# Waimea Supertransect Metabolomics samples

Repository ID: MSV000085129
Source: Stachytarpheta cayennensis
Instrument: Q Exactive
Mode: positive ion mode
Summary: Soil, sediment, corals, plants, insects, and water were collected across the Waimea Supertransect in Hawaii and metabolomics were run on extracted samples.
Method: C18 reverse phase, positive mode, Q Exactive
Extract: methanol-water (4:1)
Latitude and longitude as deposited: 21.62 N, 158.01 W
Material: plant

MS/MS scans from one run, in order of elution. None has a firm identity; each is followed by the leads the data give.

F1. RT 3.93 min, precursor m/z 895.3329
205.0471:999[C9H10NaO4+] 895.3369:420[C44H56NaO18+ precursor] 455.1684:309[C23H28NaO8+] 163.0760:208[C10H11O2+] 189.0534:73[C9H10NaO3+] 439.2159:65[C17H36NaO11+] 574.0229:63 164.0793:62 137.0609:61[C8H9O2+] 667.2368:60[C33H40NaO13+] 567.8228:59 435.1343:57[C14H27O15+] 249.0750:52 279.2385:52
ID: Tentative composition C44H56NaO18+.

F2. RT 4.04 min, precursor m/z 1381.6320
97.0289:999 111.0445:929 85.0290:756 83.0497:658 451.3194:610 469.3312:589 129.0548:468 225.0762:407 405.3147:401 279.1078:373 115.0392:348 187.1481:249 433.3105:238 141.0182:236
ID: Low-mass fragments fit 141.0182 C6H5O4+, 129.0548 C6H9O3+, 115.0392 C5H7O3+, 111.0445 C6H7O2+, 97.0289 C5H5O2+, 85.0290 C4H5O2+, 83.0497 C5H7O+.

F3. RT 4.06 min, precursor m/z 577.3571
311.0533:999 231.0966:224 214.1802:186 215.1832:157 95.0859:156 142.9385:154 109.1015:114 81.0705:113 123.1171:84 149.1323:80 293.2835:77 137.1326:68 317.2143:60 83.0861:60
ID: Low-mass fragments fit 149.1323 C11H17+, 137.1326 C10H17+, 123.1171 C9H15+, 109.1015 C8H13+, 95.0859 C7H11+, 83.0861 C6H11+, 81.0705 C6H9+.

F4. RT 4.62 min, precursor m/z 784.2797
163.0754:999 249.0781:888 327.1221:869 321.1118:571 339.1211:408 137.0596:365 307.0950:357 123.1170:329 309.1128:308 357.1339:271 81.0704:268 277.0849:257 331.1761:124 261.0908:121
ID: Low-mass fragments fit 123.1170 C9H15+, 81.0704 C6H9+.

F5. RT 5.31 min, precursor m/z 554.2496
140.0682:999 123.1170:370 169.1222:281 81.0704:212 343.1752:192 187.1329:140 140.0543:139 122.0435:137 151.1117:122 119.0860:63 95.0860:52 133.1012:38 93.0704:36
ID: Low-mass fragments fit 169.1222 C10H17O2+, 151.1117 C10H15O+, 123.1170 C9H15+, 119.0860 C9H11+, 95.0860 C7H11+, 81.0704 C6H9+.

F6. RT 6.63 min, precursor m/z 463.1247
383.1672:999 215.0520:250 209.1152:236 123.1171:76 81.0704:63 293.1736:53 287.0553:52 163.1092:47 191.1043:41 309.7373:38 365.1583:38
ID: Low-mass fragments fit 123.1171 C9H15+, 81.0704 C6H9+.

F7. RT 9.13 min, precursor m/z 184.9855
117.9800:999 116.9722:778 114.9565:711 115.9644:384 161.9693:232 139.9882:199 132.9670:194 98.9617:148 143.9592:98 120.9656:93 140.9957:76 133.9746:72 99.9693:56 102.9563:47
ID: Likely inorganic or metal-containing ion.

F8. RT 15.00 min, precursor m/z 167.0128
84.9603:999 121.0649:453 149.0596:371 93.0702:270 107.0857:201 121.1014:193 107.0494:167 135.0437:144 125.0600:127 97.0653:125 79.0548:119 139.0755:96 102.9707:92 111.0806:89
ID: No confident match or formula.
